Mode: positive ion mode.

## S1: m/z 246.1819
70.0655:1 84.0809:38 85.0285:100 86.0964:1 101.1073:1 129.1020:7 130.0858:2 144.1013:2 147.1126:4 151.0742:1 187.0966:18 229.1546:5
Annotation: Candidate ion formulas, none certain: C11H24N3O3+ 0.86. If right, neutral C11H23N3O3, [M+H]+. If C11H24N3O3+: peaks explained: 229.1546 C11H21N2O3+, 129.1020 C6H13N2O+, 85.0285 C4H5O2+, 84.0809 C5H10N+. Retention time: 7.4 min.

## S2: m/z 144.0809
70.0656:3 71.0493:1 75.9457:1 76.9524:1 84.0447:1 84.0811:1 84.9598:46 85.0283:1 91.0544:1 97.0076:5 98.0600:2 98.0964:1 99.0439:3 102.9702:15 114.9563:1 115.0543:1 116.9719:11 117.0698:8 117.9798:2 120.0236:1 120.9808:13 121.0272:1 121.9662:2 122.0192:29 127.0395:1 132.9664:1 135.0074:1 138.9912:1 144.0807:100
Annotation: Tentative composition C10H10N+. The call may need more than this one scan. Some main peaks are unassigned, so the spectrum may be mixed. Retention time: 7.3 min.

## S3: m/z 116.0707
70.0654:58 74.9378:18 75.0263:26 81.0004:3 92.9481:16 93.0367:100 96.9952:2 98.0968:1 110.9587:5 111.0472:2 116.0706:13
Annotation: Likely formula C5H9NO2 ([M+H]+, ion C5H10NO2+). Some main peaks are unassigned, so the spectrum may be mixed. Retention time: 7.3 min.

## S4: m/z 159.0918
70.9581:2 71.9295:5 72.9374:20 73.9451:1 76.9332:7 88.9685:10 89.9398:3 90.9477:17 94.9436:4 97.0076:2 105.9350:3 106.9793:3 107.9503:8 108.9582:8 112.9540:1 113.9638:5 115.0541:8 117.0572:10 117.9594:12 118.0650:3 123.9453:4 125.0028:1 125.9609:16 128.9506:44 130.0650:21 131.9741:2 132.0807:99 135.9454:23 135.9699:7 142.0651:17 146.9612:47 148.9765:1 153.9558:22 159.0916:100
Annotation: Ion formula C10H11N2+; adduct and structure open. Retention time: 7.5 min.

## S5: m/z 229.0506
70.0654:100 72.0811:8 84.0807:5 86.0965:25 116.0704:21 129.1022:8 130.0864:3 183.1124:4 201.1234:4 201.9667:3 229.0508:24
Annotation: Low-mass fragments fit 72.0811 C4H10N+, 70.0654 C4H8N+. Possible markers: 70.0654 (proline immonium). Retention time: 7.7 min.

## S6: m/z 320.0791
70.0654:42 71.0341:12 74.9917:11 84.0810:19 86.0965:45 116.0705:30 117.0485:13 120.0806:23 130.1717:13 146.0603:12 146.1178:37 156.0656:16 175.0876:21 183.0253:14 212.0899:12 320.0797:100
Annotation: Low-mass fragments fit 156.0656 C7H10NO3+, 146.1178 C7H16NO2+, 120.0806 C8H10N+, 116.0705 C5H10NO2+, 86.0965 C5H12N+, 84.0810 C5H10N+, 70.0654 C4H8N+. Possible markers: 120.0806 (phenylalanine immonium), 86.0965 (leucine or isoleucine immonium), 84.0810 (lysine or pipecolate immonium). Candidate ion formulas, none certain: C12H18NO7S+ 0.08. Retention time: 7.6 min.

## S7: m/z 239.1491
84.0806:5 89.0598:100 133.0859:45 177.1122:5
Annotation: [M+H]+ of C10H22O6; best candidate, uncertain: pentaethylene glycol, OCCOCCOCCOCCOCCO. Retention time: 7.7 min.
Possible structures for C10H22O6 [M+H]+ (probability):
  58% pentaethylene glycol, OCCOCCOCCOCCOCCO
  42% something else
Fragment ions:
  89.0598 = C4H9O2+
  133.0859 = C6H13O3+
  177.1122 = C8H17O4+ (C2H6O2 lost)

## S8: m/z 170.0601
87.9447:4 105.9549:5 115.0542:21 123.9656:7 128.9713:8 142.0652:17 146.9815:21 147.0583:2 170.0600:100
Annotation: Ion formula C11H8NO+; adduct and structure open. Retention time: 7.5 min.

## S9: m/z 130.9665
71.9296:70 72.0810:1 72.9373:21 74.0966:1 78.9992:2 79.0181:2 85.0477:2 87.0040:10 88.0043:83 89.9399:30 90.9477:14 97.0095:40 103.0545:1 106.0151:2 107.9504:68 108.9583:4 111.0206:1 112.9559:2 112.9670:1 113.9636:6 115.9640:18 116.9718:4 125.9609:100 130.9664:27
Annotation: Likely inorganic or metal-containing ion. Retention time: 7.5 min.

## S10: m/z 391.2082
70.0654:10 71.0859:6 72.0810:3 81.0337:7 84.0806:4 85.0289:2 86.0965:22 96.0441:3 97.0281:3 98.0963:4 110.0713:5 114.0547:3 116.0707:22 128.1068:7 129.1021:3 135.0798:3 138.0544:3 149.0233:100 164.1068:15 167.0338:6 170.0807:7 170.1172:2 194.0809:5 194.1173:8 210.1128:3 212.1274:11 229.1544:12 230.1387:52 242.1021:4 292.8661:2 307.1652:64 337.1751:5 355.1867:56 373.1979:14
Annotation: Neutral losses: H2O to 373.1979, 2 H2O to 355.1867, C6H10O5 to 229.1544. Low-mass fragments fit 170.0807 C8H12NO3+, 164.1068 C10H14NO+, 128.1068 C7H14NO+, 116.0707 C5H10NO2+, 86.0965 C5H12N+, 81.0337 C5H5O+, 71.0859 C5H11+, 70.0654 C4H8N+. Possible markers: 86.0965 (leucine or isoleucine immonium). Retention time: 7.4 min.

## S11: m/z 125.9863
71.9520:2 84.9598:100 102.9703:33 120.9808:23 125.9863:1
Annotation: Likely calcium adduct ion: CaC3H4NO2+. Retention time: 7.6 min.

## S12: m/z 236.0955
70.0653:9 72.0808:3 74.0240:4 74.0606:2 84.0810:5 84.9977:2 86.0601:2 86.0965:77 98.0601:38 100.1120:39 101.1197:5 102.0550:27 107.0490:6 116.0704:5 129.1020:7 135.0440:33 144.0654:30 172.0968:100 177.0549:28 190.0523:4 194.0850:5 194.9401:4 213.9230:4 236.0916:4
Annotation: Tentative composition C9H18NO4S+. The call may need more than this one scan. Retention time: 7.4 min.
Fragment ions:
  70.0653 = C4H8N+
  74.0240 = C2H4NO2+
  84.0810 = C5H10N+
  86.0965 = C5H12N+
  98.0601 = C5H8NO+
  100.1120 = C6H14N+
  102.0550 = C4H8NO2+
  107.0490 = C7H7O+
  116.0704 = C5H10NO2+
  135.0440 = C8H7O2+
  144.0654 = C6H10NO3+ (C3H8OS lost)
  172.0968 = C8H14NO3+ (CH4OS lost)
  194.0850 = C7H16NO3S+ (C2H2O lost)

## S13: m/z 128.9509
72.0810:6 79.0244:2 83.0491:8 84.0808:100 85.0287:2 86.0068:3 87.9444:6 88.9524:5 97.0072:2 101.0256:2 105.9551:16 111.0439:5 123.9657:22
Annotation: Unknown. Retention time: 7.4 min.

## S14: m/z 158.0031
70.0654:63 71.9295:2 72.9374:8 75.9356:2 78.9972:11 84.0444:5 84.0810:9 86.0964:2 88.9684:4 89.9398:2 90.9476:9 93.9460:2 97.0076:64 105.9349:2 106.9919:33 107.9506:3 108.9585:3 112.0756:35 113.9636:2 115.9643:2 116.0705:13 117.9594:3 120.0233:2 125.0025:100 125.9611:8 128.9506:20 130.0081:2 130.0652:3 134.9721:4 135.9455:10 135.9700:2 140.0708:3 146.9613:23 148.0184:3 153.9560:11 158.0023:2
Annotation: No confident match or formula. Retention time: 7.4 min.

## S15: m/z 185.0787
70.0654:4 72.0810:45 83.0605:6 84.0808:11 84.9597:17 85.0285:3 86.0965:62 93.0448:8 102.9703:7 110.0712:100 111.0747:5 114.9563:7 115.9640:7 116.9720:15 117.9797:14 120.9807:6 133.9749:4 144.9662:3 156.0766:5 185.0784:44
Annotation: Low-mass fragments fit 156.0766 C6H10N3O2+, 110.0712 C5H8N3+, 93.0448 C5H5N2+, 83.0605 C4H7N2+. Possible markers: 110.0712 (histidine immonium). Retention time: 7.4 min.

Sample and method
Listed for the study as a whole: Penicillium, Ampelomyces
MS platform: Q Exactive
Run details: material: fungal mycelium culture extract; time: 1 week; method: Q Exactive, Scherzo column
Study: Fungal symbiont annotation validation
